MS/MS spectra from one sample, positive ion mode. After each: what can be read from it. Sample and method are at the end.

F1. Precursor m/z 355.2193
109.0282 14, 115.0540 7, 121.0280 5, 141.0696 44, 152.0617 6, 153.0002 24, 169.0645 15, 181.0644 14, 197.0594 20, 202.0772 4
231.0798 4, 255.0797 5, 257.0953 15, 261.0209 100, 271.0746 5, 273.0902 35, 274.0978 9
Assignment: Reads as calcium adduct ion (CaC16H35N4S+). tR 4.4 min.

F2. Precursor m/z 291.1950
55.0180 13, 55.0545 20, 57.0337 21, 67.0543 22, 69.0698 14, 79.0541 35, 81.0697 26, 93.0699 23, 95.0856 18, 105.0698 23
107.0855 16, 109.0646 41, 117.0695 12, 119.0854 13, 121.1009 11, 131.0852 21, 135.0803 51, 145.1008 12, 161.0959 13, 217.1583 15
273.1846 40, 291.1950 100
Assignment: Precursor loses H2O to 273.1846. Fragments with one fitting formula: 145.1008 C11H13+, 135.0803 C9H11O+, 131.0852 C10H11+, 121.1009 C9H13+, 119.0854 C9H11+, 117.0695 C9H9+, 109.0646 C7H9O+, 107.0855 C8H11+, 105.0698 C8H9+, 95.0856 C7H11+, 93.0699 C7H9+, 81.0697 C6H9+, 79.0541 C6H7+, 69.0698 C5H9+, 67.0543 C5H7+, 57.0337 C3H5O+, 55.0545 C4H7+, 55.0180 C3H3O+. tR 4.3 min.

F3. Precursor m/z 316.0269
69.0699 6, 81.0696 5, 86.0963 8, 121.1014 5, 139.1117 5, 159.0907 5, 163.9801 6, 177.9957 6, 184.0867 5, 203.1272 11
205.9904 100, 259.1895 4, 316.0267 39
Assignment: Fragments with one fitting formula: 86.0963 C5H12N+, 81.0696 C6H9+, 69.0699 C5H9+. Candidate ion formulas, none certain: C15H10NO5S+ (56% of fragment height). tR 4.4 min.

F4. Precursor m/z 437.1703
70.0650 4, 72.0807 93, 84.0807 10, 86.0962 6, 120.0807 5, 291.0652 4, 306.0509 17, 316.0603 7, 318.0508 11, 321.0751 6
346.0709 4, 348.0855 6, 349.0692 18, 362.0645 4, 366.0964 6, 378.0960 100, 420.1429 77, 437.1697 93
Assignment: Likely formula C24H24N2O6 ([M+H]+, ion C24H25N2O6+). tR 4.4 min.
Annotated peaks: 70.0650: C4H8N+ | 72.0807: C4H10N+ | 84.0807: C5H10N+ | 86.0962: C5H12N+ | 120.0807: C8H10N+ | 291.0652: C18H11O4+ | 306.0509: C18H10O5+• | 318.0508: C19H10O5+• | 321.0751: C19H13O5+ | 348.0855: C20H14NO5+ loss of C4H11NO | 349.0692: C20H13O6+ loss of C4H12N2 | 366.0964: C20H16NO6+ loss of C4H9N | 378.0960: C21H16NO6+ loss of C3H9N | 420.1429: C24H22NO6+ loss of NH3 | 437.1697: C24H25N2O6+ (precursor)

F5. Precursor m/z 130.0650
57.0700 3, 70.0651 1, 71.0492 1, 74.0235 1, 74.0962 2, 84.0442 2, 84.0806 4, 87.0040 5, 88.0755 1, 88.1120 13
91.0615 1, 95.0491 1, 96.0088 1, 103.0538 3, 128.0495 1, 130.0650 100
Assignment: The ion is C9H8N+. A better scan would help confirm this. tR 4.4 min.

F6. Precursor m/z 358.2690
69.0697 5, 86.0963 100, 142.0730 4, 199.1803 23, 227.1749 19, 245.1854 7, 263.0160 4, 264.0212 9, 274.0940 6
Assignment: Likely formula C18H35N3O4 ([M+H]+, ion C18H36N3O4+). tR 4.4 min.
Annotated peaks: 69.0697: C5H9+ | 86.0963: C5H12N+ | 199.1803: C11H23N2O+ | 227.1749: C12H23N2O2+ | 245.1854: C12H25N2O3+
Ranked candidates for C18H35N3O4 [M+H]+: Ile-Ile-Ile, CCC(C)C(N)C(=O)NC(C(=O)NC(C(=O)O)C(C)CC)C(C)CC (0.09) | Leu-leu-leu, CC(C)CC(N)C(=O)NC(CC(C)C)C(=O)NC(CC(C)C)C(=O)O (0.08) | Ile-Leu-Ile, CCC(C)C(N)C(=O)NC(CC(C)C)C(=O)NC(C(=O)O)C(C)CC (0.04) | Ile-Ile-Leu, CCC(C)C(N)C(=O)NC(C(=O)NC(CC(C)C)C(=O)O)C(C)CC (0.03) | other (0.76)

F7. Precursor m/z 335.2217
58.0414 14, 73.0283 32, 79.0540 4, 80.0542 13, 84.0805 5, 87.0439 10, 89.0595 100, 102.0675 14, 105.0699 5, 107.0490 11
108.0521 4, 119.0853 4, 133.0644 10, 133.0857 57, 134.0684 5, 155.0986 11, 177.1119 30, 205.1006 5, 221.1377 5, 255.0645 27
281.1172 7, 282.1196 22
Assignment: Tentatively Prostaglandin J2, CCCCCC(O)C=CC1C(=O)C=CC1CC=CCCCC(=O)O (C20H30O4, [M+H]+). A better scan would help confirm this. tR 4.4 min.
Annotated peaks: 73.0283: C3H5O2+ | 79.0540: C6H7+ | 87.0439: C4H7O2+ | 105.0699: C8H9+ | 107.0490: C7H7O+ | 119.0853: C9H11+ | 133.0644: C9H9O+
Ranked candidates for C20H30O4 [M+H]+: Prostaglandin J2, CCCCCC(O)C=CC1C(=O)C=CC1CC=CCCCC(=O)O (0.51) | other (0.49)

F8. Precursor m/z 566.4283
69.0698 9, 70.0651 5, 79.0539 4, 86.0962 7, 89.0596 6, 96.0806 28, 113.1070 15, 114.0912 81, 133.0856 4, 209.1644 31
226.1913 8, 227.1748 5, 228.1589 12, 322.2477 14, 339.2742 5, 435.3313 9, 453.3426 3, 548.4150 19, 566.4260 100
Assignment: Tentative composition C30H56N5O5+. Class: Lactams. tR 4.3 min.
Annotated peaks: 69.0698: C5H9+ | 70.0651: C4H8N+ | 79.0539: C6H7+ | 86.0962: C5H12N+ | 96.0806: C6H10N+ | 113.1070: C6H13N2+ | 114.0912: C6H12NO+ | 209.1644: C12H21N2O+ | 226.1913: C12H24N3O+ | 227.1748: C12H23N2O2+ | 228.1589: C12H22NO3+ | 322.2477: C18H32N3O2+ | 339.2742: C18H35N4O2+ | 435.3313: C24H43N4O3+ | 453.3426: C24H45N4O4+ | 548.4150: C30H54N5O4+ loss of H2O | 566.4260: C30H56N5O5+ (precursor)
Ranked candidates for C30H55N5O5 [M+H]+: O=C1CCCCCNC(=O)CCCCCNC(=O)CCCCCNC(=O)CCCCCNC(=O)CCCCCN1 (0.48) | other (0.52)

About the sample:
Organism: Mus musculus
Instrument: Q Exactive
Sample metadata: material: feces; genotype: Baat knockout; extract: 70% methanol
Dataset: BAAT knockout mouse metabolome
Keywords: Mouse, bile acid, BAAT
MassIVE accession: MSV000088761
